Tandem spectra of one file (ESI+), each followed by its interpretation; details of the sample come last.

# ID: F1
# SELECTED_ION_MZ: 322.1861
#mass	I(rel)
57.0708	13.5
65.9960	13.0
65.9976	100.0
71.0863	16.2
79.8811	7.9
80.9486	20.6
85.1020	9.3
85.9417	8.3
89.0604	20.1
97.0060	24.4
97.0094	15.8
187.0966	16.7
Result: Best ion formula, uncertain: C14H28NO7+. The call may need more than this one scan. Eluted at 2.4 min. CE 27.5.
Peak assignments: 57.0708: C4H9+ | 71.0863: C5H11+ | 85.1020: C6H13+ | 89.0604: C4H9O2+ | 187.0966: C9H15O4+ (loss of C5H13NO3)

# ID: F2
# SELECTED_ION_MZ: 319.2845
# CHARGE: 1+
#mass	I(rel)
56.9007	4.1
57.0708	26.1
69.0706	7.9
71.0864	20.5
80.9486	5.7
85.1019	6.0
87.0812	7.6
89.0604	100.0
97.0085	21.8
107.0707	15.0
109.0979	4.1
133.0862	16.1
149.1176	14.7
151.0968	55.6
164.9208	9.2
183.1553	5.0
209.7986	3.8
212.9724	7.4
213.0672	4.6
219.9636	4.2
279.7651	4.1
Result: Ion C18H39O4+, likely [M+H]+ of C18H38O4; structure open. Class: Organooxygen compounds. Eluted at 2.5 min. CE 27.5.
Candidates for C18H38O4 [M+H]+, with the chance of each: Triethylene Glycol Monododecyl Ether, CCCCCCCCCCCCOCCOCCOCCO, p=0.30 | other, p=0.70
Peak assignments: 57.0708: C4H9+ | 69.0706: C5H9+ | 71.0864: C5H11+ | 85.1019: C6H13+ | 87.0812: C5H11O+ | 107.0707: C4H11O3+ | 149.1176: C7H17O3+ (loss of C11H22O) | 151.0968: C6H15O4+ (loss of C12H24)

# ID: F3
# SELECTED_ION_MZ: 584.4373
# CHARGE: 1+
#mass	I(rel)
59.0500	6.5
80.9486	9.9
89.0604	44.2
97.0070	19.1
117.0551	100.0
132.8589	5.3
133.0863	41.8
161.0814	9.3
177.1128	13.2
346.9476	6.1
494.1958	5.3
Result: Tentatively CCCCCCCCCCCCOCCOCCOCCOCCOCCOCCOCCOCC(=O)OC or a related isomer (C29H58O10, [M+NH4]+). Class: Carboxylic acids and derivatives. Eluted at 2.5 min. CE 27.5.
Candidates for C29H58O10 [M+NH4]+, with the chance of each: CCCCCCCCCCCCOCCOCCOCCOCCOCCOCCOCCOCC(=O)OC, p=0.67 | CCCCCCCCCCCCOCCOCCOCCOCCOCCOCCOCCOCCC(=O)O, p=0.03 | CCCCCCCCCCOCCOCCOCCOCCOCCOCCOCCOCCC(=O)OCC, p=0.03 | other, p=0.27
Peak assignments: 59.0500: C3H7O+ | 89.0604: C4H9O2+ | 117.0551: C5H9O3+ | 133.0863: C6H13O3+ | 161.0814: C7H13O4+ | 177.1128: C8H17O4+

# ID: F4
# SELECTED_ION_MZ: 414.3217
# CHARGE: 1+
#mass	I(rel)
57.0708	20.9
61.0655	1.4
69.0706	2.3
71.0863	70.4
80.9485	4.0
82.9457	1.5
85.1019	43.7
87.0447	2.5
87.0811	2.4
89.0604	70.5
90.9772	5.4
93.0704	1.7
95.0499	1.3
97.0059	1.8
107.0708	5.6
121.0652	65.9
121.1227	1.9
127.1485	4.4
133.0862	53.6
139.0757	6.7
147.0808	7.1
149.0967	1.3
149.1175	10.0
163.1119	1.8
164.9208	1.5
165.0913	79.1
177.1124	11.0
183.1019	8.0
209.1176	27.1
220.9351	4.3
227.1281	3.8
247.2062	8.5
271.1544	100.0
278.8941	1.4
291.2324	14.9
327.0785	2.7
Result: Tentatively nonoxynol 4, CCCCCCCCCc1ccc(OCCOCCOCCOCCO)cc1 or a related isomer (C23H40O5, [M+NH4]+). Eluted at 2.5 min. CE 27.5.
Candidates for C23H40O5 [M+NH4]+, with the chance of each: CCCCCCC(C)(C)c1ccc(OCCOCCOCCOCCO)cc1, p=0.30 | nonoxynol 4, CCCCCCCCCc1ccc(OCCOCCOCCOCCO)cc1, p=0.15 | other, p=0.55
Peak assignments: 57.0708: C4H9+ | 71.0863: C5H11+ | 85.1019: C6H13+ | 107.0708: C4H11O3+ | 121.0652: C8H9O+ | 127.1485: C9H19+ | 139.0757: C8H11O2+ | 147.0808: C10H11O+ | 149.1175: C7H17O3+ | 165.0913: C10H13O2+ | 183.1019: C10H15O3+ | 209.1176: C12H17O3+ | 271.1544: C14H23O5+ (loss of C9H21N)

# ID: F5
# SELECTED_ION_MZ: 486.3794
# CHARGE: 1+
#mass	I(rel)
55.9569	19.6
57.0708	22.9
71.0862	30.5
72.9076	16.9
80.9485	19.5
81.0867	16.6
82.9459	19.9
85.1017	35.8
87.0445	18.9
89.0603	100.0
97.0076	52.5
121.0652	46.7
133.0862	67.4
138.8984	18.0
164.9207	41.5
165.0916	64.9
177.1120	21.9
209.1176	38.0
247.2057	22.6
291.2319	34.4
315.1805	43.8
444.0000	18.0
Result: Ion C27H52NO6+, likely [M+NH4]+ of C27H48O6; structure open. A better scan would help confirm this. Eluted at 2.5 min. CE 27.5.
Peak assignments: 57.0708: C4H9+ | 71.0862: C5H11+ | 85.1017: C6H13+ | 87.0445: C4H7O2+ | 121.0652: C8H9O+ | 165.0916: C10H13O2+ | 209.1176: C12H17O3+ | 247.2057: C17H27O+ | 315.1805: C16H27O6+ (loss of C11H25N)

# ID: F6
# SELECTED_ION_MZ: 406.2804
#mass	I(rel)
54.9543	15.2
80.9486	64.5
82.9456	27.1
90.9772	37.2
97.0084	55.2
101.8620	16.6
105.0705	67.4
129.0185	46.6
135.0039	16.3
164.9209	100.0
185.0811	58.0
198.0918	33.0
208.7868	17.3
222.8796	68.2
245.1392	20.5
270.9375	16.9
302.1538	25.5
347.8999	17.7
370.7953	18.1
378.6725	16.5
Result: Best ion formula, uncertain: C20H40NO7+. Some main peaks are unassigned, so the spectrum may be mixed. Eluted at 2.5 min. CE 27.5.

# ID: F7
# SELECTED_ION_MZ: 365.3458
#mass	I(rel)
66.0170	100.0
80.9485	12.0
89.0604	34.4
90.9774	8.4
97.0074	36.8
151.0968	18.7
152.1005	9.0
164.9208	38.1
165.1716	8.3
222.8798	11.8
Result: Best ion formula, uncertain: C20H46NO4+. What was isolated is the M+1 isotope of that ion. Eluted at 2.5 min. CE 27.5.

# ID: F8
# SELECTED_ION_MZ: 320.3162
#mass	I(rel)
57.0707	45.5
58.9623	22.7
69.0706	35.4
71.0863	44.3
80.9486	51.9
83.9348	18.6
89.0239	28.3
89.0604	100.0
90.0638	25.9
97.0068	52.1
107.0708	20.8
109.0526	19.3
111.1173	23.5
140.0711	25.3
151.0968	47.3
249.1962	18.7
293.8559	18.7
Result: Best ion formula, uncertain: C18H42NO3+. A better scan would help confirm this. Eluted at 2.5 min. CE 27.5.

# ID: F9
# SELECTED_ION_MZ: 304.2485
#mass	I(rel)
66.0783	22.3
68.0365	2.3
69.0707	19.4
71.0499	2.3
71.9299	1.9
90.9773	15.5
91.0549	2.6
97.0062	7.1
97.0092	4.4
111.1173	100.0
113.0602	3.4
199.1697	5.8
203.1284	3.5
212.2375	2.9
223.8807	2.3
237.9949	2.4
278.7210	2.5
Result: [M+NH4]+ of C16H30O4, probably 2,2,4-Trimethyl-1,3-pentadienol diisobutyrate, CC(C)C(=O)OCC(C)(C)C(OC(=O)C(C)C)C(C)C. Class: Carboxylic acids and derivatives. Eluted at 2.5 min. CE 27.5.
Candidates for C16H30O4 [M+NH4]+, with the chance of each: 2,2,4-Trimethyl-1,3-pentadienol diisobutyrate, CC(C)C(=O)OCC(C)(C)C(OC(=O)C(C)C)C(C)C, p=0.85 | (3-butanoyloxy-2,2,4-trimethylpentyl) butanoate, CCCC(=O)OCC(C)(C)C(OC(=O)CCC)C(C)C, p=0.04 | other, p=0.11
Peak assignments: 69.0707: C5H9+ | 111.1173: C8H15+ (loss of C8H19NO4) | 199.1697: C12H23O2+ (loss of C4H11NO2)

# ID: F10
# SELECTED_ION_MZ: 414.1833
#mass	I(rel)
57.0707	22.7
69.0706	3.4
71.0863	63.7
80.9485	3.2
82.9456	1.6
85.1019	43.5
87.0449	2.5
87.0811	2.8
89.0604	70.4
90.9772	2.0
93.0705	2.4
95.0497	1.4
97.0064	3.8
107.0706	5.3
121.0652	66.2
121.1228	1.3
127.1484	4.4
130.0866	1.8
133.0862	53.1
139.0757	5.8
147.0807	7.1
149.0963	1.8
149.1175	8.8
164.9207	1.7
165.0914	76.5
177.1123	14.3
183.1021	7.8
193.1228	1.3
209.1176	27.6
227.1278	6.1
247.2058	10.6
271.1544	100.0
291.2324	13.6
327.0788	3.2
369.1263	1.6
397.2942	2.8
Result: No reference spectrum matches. No confident formula. Low-mass fragments fit 149.1175 C7H17O3+, 133.0862 C6H13O3+, 121.0652 C8H9O+, 107.0706 C4H11O3+, 89.0604 C4H9O2+, 85.1019 C6H13+, 71.0863 C5H11+, 57.0707 C4H9+. The spectrum may be mixed. Eluted at 2.5 min. CE 27.5.

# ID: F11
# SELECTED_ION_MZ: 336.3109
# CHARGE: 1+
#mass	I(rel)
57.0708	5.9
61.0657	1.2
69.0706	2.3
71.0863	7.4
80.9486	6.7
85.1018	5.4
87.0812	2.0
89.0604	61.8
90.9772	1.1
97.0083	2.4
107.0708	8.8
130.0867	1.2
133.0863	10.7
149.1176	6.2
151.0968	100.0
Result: [M+NH4]+ of C18H38O4; probably Triethylene Glycol Monododecyl Ether, CCCCCCCCCCCCOCCOCCOCCO or a near isomer. Class: Organooxygen compounds. Eluted at 2.5 min. CE 27.5.
Candidates for C18H38O4 [M+NH4]+, with the chance of each: Triethylene Glycol Monododecyl Ether, CCCCCCCCCCCCOCCOCCOCCO, p=0.77 | 2-[2-(2-dodecan-2-yloxyethoxy)ethoxy]ethanol, CCCCCCCCCCC(C)OCCOCCOCCO, p=0.05 | 2-[2-(2-dodecan-3-yloxyethoxy)ethoxy]ethanol, CCCCCCCCCC(CC)OCCOCCOCCO, p=0.04 | other, p=0.14
Peak assignments: 57.0708: C4H9+ | 71.0863: C5H11+ | 85.1018: C6H13+ | 107.0708: C4H11O3+ | 149.1176: C7H17O3+ (loss of C11H25NO) | 151.0968: C6H15O4+ (loss of C12H27N)

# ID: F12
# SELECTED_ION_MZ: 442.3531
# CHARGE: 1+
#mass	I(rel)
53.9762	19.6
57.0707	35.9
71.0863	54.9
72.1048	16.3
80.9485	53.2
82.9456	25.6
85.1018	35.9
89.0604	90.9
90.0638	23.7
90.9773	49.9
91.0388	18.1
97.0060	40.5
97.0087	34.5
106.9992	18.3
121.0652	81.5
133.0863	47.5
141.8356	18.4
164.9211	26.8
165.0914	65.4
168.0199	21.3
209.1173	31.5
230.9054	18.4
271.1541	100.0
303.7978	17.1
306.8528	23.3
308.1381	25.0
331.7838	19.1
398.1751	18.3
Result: Best ion formula, uncertain: C25H48NO5+. Eluted at 2.5 min. CE 27.5.
Peak assignments: 57.0707: C4H9+ | 71.0863: C5H11+ | 85.1018: C6H13+ | 91.0388: C3H7O3+ | 121.0652: C8H9O+ | 165.0914: C10H13O2+ | 209.1173: C12H17O3+ | 271.1541: C14H23O5+ (loss of C11H25N)

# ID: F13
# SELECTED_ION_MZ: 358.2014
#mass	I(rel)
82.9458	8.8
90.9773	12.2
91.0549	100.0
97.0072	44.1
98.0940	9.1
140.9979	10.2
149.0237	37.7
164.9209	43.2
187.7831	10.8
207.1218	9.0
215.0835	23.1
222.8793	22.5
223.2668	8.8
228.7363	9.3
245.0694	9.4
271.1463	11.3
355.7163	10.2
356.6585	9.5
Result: Best ion formula, uncertain: C21H28NO4+. A better scan would help confirm this. Some main peaks are unassigned, so the spectrum may be mixed. Eluted at 2.5 min. CE 27.5.

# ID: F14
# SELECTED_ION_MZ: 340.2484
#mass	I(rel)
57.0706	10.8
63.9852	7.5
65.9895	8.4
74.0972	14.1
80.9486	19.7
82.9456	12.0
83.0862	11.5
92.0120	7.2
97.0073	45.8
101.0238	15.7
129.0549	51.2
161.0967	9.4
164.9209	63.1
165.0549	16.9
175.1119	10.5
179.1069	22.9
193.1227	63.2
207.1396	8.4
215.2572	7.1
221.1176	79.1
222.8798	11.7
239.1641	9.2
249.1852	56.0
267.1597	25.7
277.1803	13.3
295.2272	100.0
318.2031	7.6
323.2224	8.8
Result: Ion C19H34NO4+, likely [M+NH4]+ of C19H30O4; structure open. Eluted at 2.5 min. CE 27.5.
Peak assignments: 57.0706: C4H9+ | 83.0862: C6H11+ | 101.0238: C4H5O3+ | 129.0549: C6H9O3+ | 161.0967: C11H13O+ (loss of C8H21NO3) | 165.0549: C9H9O3+ (loss of C10H25NO) | 175.1119: C12H15O+ (loss of C7H19NO3) | 179.1069: C11H15O2+ (loss of C8H19NO2) | 193.1227: C12H17O2+ (loss of C7H17NO2) | 207.1396: C13H19O2+ (loss of C6H15NO2) | 249.1852: C16H25O2+ (loss of C3H9NO2) | 267.1597: C15H23O4+ (loss of C4H11N) | 277.1803: C17H25O3+ (loss of C2H9NO) | 295.2272: C18H31O3+ (loss of CH3NO) | 323.2224: C19H31O4+ (loss of NH3)

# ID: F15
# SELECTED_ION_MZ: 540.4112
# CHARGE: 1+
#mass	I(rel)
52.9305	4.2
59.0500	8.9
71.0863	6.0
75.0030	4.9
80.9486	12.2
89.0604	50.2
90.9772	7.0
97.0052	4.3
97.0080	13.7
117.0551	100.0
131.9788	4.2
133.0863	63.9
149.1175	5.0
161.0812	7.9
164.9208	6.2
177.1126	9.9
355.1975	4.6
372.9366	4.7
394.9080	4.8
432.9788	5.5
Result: [M+NH4]+ of C27H54O9; probably CCCCCCCCCCCCOCCOCCOCCOCCOCCOCCOCC(=O)OC or a near isomer. Class: Carboxylic acids and derivatives. Eluted at 2.5 min. CE 27.5.
Candidates for C27H54O9 [M+NH4]+, with the chance of each: CCCCCCCCCCCCOCCOCCOCCOCCOCCOCCOCC(=O)OC, p=0.73 | other, p=0.27
Peak assignments: 59.0500: C3H7O+ | 71.0863: C5H11+ | 89.0604: C4H9O2+ | 117.0551: C5H9O3+ | 133.0863: C6H13O3+ | 149.1175: C7H17O3+ | 161.0812: C7H13O4+ | 177.1126: C8H17O4+ | 355.1975: C15H31O9+ (loss of C12H27N)

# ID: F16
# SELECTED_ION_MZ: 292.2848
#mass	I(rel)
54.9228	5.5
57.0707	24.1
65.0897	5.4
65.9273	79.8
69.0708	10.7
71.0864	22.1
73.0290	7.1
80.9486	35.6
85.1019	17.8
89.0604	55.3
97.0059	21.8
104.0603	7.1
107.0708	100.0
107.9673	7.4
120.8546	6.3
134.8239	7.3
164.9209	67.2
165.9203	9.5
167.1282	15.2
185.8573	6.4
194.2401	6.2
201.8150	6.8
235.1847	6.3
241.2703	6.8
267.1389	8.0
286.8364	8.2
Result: Best ion formula, uncertain: C16H38NO3+. Eluted at 2.5 min. CE 27.5.
Peak assignments: 57.0707: C4H9+ | 69.0708: C5H9+ | 71.0864: C5H11+ | 73.0290: C3H5O2+ | 85.1019: C6H13+ | 107.0708: C4H11O3+ (loss of C12H27N)

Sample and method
Sample origin: Homo sapiens
Instrument: Thermo Q Exactive Orbitrap
Preparation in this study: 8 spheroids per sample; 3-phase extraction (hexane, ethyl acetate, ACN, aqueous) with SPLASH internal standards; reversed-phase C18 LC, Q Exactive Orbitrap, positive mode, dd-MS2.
Extract: hexane phase
Strain: TERT-hWA
Treatment: adipogenic differentiation cocktail
Method: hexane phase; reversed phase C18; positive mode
Material: Adipocyte spheroids
Time: day 12
Dataset: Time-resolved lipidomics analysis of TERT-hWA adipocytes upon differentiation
